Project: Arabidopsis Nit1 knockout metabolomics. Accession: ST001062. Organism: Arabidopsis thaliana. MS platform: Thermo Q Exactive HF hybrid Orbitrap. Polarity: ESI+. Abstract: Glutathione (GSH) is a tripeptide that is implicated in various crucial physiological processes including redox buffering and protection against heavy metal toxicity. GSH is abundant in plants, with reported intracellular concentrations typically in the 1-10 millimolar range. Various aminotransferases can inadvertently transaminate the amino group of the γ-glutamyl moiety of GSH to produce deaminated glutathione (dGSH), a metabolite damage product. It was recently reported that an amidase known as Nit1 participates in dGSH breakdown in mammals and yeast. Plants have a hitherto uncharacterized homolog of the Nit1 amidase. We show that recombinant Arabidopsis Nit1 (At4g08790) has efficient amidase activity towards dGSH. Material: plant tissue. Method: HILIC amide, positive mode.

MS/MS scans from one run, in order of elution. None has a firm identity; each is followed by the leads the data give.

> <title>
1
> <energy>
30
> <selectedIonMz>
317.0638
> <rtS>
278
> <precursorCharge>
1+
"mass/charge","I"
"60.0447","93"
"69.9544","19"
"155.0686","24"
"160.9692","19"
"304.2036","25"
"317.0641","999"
Ion formula C11H18KO8+; adduct and structure open. Another ion of the same compound would help confirm this.

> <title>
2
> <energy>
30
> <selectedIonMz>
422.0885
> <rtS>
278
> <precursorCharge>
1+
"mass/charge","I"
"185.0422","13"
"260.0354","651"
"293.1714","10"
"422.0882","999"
C17H21NNaO8S+; most likely C17H21NO8S as [M+Na]+. No structure assigned. Another ion of the same compound would help confirm this.
Fragment ions: 260.0354 = C11H11NNaO3S+; 422.0882 = precursor

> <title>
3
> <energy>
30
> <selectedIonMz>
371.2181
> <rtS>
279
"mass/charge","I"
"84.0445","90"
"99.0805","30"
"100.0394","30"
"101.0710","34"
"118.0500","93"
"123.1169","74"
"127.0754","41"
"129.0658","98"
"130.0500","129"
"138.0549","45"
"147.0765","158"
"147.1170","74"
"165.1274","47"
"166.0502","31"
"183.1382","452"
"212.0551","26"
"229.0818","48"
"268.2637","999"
C18H31N2O6+; most likely C18H30N2O6 as [M+H]+. No structure assigned. Some main peaks are unassigned, so the spectrum may be mixed.

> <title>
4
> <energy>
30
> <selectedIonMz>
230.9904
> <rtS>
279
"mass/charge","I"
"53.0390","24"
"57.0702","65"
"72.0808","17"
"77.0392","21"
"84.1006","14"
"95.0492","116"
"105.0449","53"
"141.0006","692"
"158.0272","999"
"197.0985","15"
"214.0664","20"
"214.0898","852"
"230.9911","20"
Formula: undetermined. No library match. The spectrum may be mixed.

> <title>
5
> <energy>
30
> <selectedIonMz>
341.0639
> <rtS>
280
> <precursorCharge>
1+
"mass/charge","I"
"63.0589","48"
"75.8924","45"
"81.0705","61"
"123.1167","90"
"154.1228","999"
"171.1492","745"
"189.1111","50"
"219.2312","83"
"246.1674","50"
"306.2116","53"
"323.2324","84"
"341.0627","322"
Ion formula probably C13H18KO8+. Another ion of the same compound would help confirm this. Some main peaks are unassigned, so the spectrum may be mixed.

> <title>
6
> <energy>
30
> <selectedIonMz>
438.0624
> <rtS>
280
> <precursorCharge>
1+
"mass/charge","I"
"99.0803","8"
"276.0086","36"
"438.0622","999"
C17H21KNO8S+; most likely C17H21NO8S as [M+K]+. No structure assigned. Another ion of the same compound would help confirm this.
Fragment ions: 99.0803 = C6H11O+; 276.0086 = C11H11KNO3S+; 438.0622 = precursor

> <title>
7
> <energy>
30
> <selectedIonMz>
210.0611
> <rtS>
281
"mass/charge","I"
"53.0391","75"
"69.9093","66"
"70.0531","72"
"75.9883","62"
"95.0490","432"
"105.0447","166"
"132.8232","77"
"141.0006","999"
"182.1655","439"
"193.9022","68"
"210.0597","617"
Formula: undetermined. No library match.

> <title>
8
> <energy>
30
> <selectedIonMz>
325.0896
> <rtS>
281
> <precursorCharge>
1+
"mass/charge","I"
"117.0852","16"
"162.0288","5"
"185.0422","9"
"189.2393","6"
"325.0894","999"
Ion formula probably C13H18NaO8+. This scan alone may not settle the call.
